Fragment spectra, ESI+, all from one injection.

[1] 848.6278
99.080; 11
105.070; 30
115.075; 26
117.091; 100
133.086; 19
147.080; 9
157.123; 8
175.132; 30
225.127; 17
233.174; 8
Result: [M+NH4]+ of C42H86O15, probably CC(O)COC(C)COC(C)COC(C)COC(C)COC(C)COC(C)COC(C)COC(C)COC(C)COC(C)COC(C)COC(C)COC(C)CO. RT = 12.7 min.
Assigned peaks: 233.174 C12H25O4+ | 225.127 C16H17O+ | 175.132 C9H19O3+ | 157.123 C9H17O2+ | 147.080 C10H11O+ | 133.086 C6H13O3+ | 117.091 C6H13O2+ | 115.075 C6H11O2+ | 105.070 C8H9+ | 99.080 C6H11O+
Possible structures for C42H86O15 [M+NH4]+ (probability): CC(O)COC(C)COC(C)COC(C)COC(C)COC(C)COC(C)COC(C)COC(C)COC(C)COC(C)COC(C)COC(C)COC(C)CO: 0.72 | OCCCOCCCOCCCOCCCOCCCOCCCOCCCOCCCOCCCOCCCOCCCOCCCOCCCOCCCO: 0.05 | not listed: 0.23

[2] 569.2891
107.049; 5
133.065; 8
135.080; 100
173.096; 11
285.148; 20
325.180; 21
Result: Tentatively CC(C)(c1ccc(O)cc1)c1ccc(OCC(O)COc2ccc(C(C)(C)c3ccc(OCC4CO4)cc3)cc2)cc1 or a related isomer (C36H40O6, [M+H]+). Class: Benzene and substituted derivatives. RT = 12.7 min.
Assigned peaks: 325.180 C21H25O3+ | 285.148 C18H21O3+ | 173.096 C12H13O+ | 135.080 C9H11O+ | 133.065 C9H9O+ | 107.049 C7H7O+
Possible structures for C36H40O6 [M+H]+ (probability): CC1(C)c2ccc(cc2)OCC(O)COc2ccc(cc2)C(C)(C)c2ccc(cc2)OCC(O)COc2ccc1cc2: 0.30 | CC(C)(c1ccc(O)cc1)c1ccc(OCC(O)COc2ccc(C(C)(C)c3ccc(OCC4CO4)cc3)cc2)cc1: 0.25 | not listed: 0.45

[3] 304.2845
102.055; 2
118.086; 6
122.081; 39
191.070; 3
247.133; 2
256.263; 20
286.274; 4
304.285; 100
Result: Tentatively N,N-bis(2-hydroxyethyl)tridecan-1-amine oxide, CCCCCCCCCCCCC[N+]([O-])(CCO)CCO or a related isomer (C17H37NO3, [M+H]+). RT = 12.7 min.
Assigned peaks: 304.285 C17H38NO3+ precursor | 286.274 C17H36NO2+ (H2O lost) | 256.263 C16H34NO+ (CH4O2 lost) | 122.081 C4H12NO3+ | 118.086 C5H12NO2+ | 102.055 C4H8NO2+
Possible structures for C17H37NO3 [M+H]+ (probability): N,N-bis(2-hydroxyethyl)tridecan-1-amine oxide, CCCCCCCCCCCCC[N+]([O-])(CCO)CCO: 0.38 | not listed: 0.62

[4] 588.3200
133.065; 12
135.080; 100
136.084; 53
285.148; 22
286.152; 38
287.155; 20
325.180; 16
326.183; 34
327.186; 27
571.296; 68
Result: Tentative composition C36H44NO6+. What was isolated is the M+2 isotope of that ion. RT = 12.7 min

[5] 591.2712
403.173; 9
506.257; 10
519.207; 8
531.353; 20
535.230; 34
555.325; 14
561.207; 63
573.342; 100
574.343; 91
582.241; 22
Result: Tentative composition C36H40NaO6+. This ion alone may not settle the call. RT = 12.8 min

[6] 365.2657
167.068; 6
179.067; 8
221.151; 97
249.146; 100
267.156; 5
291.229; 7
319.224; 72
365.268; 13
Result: Losses from the precursor: C2H6O to 319.224. Ranked ion formulas (unconfirmed): C20H38NaO4+ 0.19; C20H36F3O2+ 0.13. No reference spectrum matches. RT = 12.8 min

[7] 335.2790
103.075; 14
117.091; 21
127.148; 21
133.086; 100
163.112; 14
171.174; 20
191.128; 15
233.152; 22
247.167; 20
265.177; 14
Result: Tentative composition C18H39O5+. RT = 12.9 min.
Assigned peaks: 191.128 C9H19O4+ | 171.174 C11H23O+ | 163.112 C11H15O+ | 127.148 C9H19+ | 117.091 C6H13O2+ | 103.075 C5H11O2+
Possible structures for C18H38O5 [M+H]+ (probability): 2-[2-[2-(2-decoxyethoxy)ethoxy]ethoxy]ethanol, CCCCCCCCCCOCCOCCOCCOCCO: 0.32 | not listed: 0.68

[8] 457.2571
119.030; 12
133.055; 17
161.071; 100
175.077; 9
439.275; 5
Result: Tentative composition C27H37O6+. A better scan would help confirm this. Much of the strong signal is not assigned to this ion. RT = 13.0 min

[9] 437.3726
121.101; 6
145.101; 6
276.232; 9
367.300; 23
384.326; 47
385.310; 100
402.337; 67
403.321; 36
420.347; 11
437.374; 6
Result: Tentative composition C26H49N2O3+. A better scan would help confirm this. RT = 13.0 min

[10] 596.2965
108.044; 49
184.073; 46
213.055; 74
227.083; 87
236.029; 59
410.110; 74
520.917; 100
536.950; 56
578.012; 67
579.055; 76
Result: Small ions: 108.044 C6H6NO+. No formula scored well. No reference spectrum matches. RT = 13.1 min

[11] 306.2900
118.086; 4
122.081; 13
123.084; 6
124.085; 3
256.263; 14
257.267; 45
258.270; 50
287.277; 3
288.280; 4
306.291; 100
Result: No formula scored well. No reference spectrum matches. RT = 13.2 min

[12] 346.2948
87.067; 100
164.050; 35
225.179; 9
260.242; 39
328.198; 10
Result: Composition C19H40NO4+; not identified further. A better scan would help confirm this. RT = 13.2 min

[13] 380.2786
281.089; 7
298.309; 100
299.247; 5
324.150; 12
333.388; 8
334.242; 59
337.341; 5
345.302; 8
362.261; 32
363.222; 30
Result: Tentative composition C22H38NO4+. Much of the strong signal is not assigned to this ion. RT = 13.2 min

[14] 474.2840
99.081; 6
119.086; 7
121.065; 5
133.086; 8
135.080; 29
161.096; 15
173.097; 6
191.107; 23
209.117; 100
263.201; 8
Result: Likely formula C27H36O6 ([M+NH4]+, ion C27H40NO6+). Class: Benzene and substituted derivatives. RT = 13.2 min.
Assigned peaks: 263.201 C17H27O2+ | 209.117 C12H17O3+ | 191.107 C12H15O2+ | 173.097 C12H13O+ | 161.096 C11H13O+ | 135.080 C9H11O+ | 121.065 C8H9O+ | 119.086 C9H11+ | 99.081 C6H11O+

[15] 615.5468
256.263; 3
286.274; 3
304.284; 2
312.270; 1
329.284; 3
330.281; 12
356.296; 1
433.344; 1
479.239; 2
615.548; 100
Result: Ranked ion formulas (unconfirmed): C39H71N2O3+ 0.18. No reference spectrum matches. RT = 13.2 min

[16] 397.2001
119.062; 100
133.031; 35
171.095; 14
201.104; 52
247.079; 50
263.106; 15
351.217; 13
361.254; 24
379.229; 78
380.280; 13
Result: Tentative composition C24H29O5+. A better scan would help confirm this. Much of the strong signal is not assigned to this ion. RT = 13.3 min

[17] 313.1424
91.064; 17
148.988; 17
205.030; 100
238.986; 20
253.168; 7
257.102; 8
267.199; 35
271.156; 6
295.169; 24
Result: Composition C19H21O4+; not identified further. A better scan would help confirm this. Much of the strong signal is not assigned to this ion. RT = 13.4 min

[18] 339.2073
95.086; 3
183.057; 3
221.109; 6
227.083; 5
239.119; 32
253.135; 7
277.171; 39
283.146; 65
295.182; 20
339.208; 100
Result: Losses from the precursor: C4H8 to 283.146. Ranked ion formulas (unconfirmed): C20H32ClO2+ 0.10. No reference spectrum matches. RT = 13.4 min

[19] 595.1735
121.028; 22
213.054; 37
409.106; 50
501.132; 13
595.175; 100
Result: Tentative composition C38H27O7+. RT = 13.4 min.
Assigned peaks: 595.175 C38H27O7+ precursor | 501.132 C32H21O6+ (C6H6O lost) | 409.106 C26H17O5+ | 213.054 C13H9O3+ | 121.028 C7H5O2+

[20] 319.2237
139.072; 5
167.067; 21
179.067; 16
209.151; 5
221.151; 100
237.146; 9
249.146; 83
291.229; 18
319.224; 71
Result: Losses from the precursor: CO to 291.229. Ranked ion formulas (unconfirmed): C18H32NaO3+ 0.18; C15H31N2O5+ 0.13. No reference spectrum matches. RT = 13.5 min

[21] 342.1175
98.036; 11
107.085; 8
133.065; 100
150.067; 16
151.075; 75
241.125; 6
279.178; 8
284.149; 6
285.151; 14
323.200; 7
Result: Small ions: 107.085 C8H11+. Ranked ion formulas (unconfirmed): C15H20NO8+ 0.48. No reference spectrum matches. RT = 13.5 min

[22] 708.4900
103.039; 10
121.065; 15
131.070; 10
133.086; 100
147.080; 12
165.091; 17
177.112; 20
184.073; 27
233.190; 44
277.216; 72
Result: Likely formula C36H66O12 ([M+NH4]+, ion C36H70NO12+). RT = 13.5 min.
Assigned peaks: 277.216 C18H29O2+ | 233.190 C16H25O+ | 184.073 C9H12O4+• | 177.112 C8H17O4+ | 165.091 C10H13O2+ | 147.080 C10H11O+ | 133.086 C6H13O3+ | 131.070 C6H11O3+ | 121.065 C8H9O+ | 103.039 C4H7O3+
Possible structures for C36H66O12 [M+NH4]+ (probability): Octoxynol-11, CC(C)(C)CC(C)(C)c1ccc(OCCOCCOCCOCCOCCOCCOCCOCCOCCOCCOCCO)cc1: 0.44 | CCCCCCCCc1ccc(OCCOCCOCCOCCOCCOCCOCCOCCOCCOCCOCCO)cc1: 0.20 | not listed: 0.36

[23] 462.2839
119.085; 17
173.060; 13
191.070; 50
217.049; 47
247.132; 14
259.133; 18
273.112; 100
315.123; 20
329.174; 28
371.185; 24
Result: Tentative composition C26H40NO6+. RT = 13.6 min.
Assigned peaks: 329.174 C20H25O4+ | 273.112 C16H17O4+ | 259.133 C16H19O3+ | 247.132 C15H19O3+ | 217.049 C12H9O4+ | 191.070 C11H11O3+ | 173.060 C11H9O2+ | 119.085 C9H11+

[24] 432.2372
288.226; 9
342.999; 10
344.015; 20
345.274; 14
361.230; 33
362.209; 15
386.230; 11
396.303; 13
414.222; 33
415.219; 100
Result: Tentative composition C24H34NO6+. A better scan would help confirm this. Much of the strong signal is not assigned to this ion. RT = 13.7 min

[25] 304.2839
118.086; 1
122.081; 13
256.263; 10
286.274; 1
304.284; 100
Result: Tentatively N,N-bis(2-hydroxyethyl)tridecan-1-amine oxide, CCCCCCCCCCCCC[N+]([O-])(CCO)CCO or a related isomer (C17H37NO3, [M+H]+). RT = 13.7 min.
Assigned peaks: 304.284 C17H38NO3+ precursor | 286.274 C17H36NO2+ (H2O lost) | 256.263 C16H34NO+ (CH4O2 lost) | 122.081 C4H12NO3+ | 118.086 C5H12NO2+
Possible structures for C17H37NO3 [M+H]+ (probability): N,N-bis(2-hydroxyethyl)tridecan-1-amine oxide, CCCCCCCCCCCCC[N+]([O-])(CCO)CCO: 0.39 | not listed: 0.61

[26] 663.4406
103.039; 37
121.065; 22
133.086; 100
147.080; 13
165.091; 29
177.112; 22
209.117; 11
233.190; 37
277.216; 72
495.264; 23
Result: Small ions: 121.065 C8H9O+, 103.039 C4H7O3+. No formula scored well. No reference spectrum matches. RT = 13.8 min

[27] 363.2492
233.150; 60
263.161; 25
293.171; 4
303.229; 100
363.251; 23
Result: Losses from the precursor: C2H4O2 to 303.229. Ranked ion formulas (unconfirmed): C17H35N2O6+ 0.40; C20H36NaO4+ 0.15. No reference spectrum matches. RT = 14.0 min

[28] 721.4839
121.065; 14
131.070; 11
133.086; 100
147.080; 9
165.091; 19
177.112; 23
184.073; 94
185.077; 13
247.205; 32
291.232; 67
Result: Small ions: 131.070 C6H11O3+, 121.065 C8H9O+. No formula scored well. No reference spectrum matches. RT = 14.1 min

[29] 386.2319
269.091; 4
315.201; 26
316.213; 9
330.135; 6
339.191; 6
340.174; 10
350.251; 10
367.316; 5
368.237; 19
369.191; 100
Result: Tentative composition C23H32NO4+. A better scan would help confirm this. RT = 14.2 min

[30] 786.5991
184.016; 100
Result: Tentative composition C44H85NO8P+. RT = 14.2 min.
Assigned peaks: 184.016 C7H7NO3P+

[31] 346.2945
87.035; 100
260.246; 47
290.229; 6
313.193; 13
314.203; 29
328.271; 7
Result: Tentative composition C19H40NO4+. A better scan would help confirm this. Much of the strong signal is not assigned to this ion. RT = 14.2 min

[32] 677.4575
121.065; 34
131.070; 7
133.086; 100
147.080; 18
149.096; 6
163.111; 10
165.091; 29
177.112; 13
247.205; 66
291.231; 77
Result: Ranked ion formulas (unconfirmed): C34H65N2O11+ 0.17; C46H61O4+ 0.08; C39H65O9+ 0.08. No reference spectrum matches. RT = 14.2 min

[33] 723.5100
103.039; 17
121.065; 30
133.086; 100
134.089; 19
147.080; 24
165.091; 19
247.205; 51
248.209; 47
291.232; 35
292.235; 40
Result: Small ions: 121.065 C8H9O+, 103.039 C4H7O3+. No formula scored well. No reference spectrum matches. RT = 14.3 min

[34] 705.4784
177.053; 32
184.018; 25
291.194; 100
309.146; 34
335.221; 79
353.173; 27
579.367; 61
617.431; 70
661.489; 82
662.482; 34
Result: Tentative composition C37H69O12+. A better scan would help confirm this. RT = 14.4 min

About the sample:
Organism: Homo sapiens
Acquired on: LTQ Orbitrap Velos
Preparation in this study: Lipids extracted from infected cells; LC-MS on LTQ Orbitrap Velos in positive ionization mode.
This injection: method: lipidomics, positive ionization, LTQ Orbitrap Velos; dose: MOI 5; time: 72 h post-infection; treatment: mock infection; strain: 2B4; material: cells
Title: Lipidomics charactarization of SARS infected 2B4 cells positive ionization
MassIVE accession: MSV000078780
